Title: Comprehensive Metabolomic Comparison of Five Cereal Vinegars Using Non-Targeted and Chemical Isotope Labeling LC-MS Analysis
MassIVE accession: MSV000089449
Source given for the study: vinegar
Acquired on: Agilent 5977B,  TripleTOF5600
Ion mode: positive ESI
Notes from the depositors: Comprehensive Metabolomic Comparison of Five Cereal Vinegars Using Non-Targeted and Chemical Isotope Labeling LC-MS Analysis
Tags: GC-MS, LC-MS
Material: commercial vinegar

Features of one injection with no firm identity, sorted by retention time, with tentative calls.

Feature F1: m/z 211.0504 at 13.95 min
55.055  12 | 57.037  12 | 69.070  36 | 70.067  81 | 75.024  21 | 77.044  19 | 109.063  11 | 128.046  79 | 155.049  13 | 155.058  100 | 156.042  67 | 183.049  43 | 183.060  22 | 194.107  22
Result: Ion formula C12H7N2O2+; adduct and structure open. A better scan would help confirm this. Much of the strong signal is not assigned to this ion.

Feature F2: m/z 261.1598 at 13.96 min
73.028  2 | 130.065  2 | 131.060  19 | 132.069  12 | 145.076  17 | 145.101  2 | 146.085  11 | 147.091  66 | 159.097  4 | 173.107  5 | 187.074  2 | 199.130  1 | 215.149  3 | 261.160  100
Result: By mass alone: 173.107 C11H13N2+, 145.076 C9H9N2+.

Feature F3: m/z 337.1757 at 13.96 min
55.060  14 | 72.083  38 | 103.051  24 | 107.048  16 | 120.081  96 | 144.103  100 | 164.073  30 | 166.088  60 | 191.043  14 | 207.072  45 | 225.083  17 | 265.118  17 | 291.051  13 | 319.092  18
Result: By mass alone: 144.103 C7H14NO2+, 120.081 C8H10N+. Possible markers: 120.081 (phenylalanine immonium).
